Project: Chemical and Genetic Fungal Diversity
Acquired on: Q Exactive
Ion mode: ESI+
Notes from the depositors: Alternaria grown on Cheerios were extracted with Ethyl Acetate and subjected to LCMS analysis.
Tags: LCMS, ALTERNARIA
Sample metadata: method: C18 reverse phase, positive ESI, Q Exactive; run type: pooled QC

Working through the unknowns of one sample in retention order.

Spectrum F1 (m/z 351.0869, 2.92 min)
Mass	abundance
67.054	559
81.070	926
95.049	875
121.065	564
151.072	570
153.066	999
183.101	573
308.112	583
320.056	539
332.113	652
Low-mass fragments fit 121.065 C8H9O+, 81.070 C6H9+, 67.054 C5H7+.

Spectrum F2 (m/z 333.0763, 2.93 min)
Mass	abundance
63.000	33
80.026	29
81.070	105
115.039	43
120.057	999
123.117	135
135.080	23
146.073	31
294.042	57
Ion formula probably C20H13O5+. The call may need more than this one scan.

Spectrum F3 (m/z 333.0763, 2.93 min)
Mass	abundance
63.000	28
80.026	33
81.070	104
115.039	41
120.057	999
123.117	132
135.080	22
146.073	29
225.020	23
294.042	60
Ion formula probably C20H13O5+. The call may need more than this one scan.

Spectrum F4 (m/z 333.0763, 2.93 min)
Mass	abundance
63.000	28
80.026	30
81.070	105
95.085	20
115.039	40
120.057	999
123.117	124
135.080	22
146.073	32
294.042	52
Ion formula probably C20H13O5+. The call may need more than this one scan.

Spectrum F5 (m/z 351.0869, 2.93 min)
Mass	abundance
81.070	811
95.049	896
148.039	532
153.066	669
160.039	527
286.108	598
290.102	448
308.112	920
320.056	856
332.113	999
Low-mass fragments fit 81.070 C6H9+.

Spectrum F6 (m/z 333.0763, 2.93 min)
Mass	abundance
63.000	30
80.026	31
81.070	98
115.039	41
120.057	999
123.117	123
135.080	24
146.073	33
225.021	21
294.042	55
Ion formula probably C20H13O5+. The call may need more than this one scan.

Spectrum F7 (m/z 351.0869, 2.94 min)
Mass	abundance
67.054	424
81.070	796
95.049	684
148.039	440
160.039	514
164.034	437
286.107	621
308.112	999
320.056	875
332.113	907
Low-mass fragments fit 81.070 C6H9+, 67.054 C5H7+.

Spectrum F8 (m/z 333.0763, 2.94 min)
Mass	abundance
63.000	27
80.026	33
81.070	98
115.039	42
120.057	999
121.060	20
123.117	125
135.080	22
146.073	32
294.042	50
Ion formula probably C20H13O5+. The call may need more than this one scan.

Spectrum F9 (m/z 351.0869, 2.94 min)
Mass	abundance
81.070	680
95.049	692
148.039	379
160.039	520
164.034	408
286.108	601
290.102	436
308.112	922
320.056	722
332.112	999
Low-mass fragments fit 81.070 C6H9+.

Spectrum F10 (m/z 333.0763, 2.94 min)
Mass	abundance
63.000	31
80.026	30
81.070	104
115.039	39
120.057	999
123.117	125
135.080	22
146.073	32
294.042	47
Ion formula probably C20H13O5+. The call may need more than this one scan.

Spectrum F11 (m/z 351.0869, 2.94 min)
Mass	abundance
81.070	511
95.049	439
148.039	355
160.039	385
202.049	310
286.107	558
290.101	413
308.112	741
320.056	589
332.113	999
Reads as metal adduct ion.

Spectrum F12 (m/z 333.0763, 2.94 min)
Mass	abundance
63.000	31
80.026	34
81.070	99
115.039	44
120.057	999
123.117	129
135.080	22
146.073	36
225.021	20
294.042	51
Ion formula probably C20H13O5+. The call may need more than this one scan.

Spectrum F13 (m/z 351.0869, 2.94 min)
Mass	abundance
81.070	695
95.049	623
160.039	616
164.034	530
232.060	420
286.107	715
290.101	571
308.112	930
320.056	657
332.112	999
Reads as metal adduct ion.

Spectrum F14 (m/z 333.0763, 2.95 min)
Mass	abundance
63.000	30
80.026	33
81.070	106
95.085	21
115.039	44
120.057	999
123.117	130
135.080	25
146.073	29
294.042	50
Ion formula probably C20H13O5+. The call may need more than this one scan.

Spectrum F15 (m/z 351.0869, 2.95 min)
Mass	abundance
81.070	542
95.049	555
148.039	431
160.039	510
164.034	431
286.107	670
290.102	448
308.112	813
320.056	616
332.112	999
Reads as metal adduct ion.
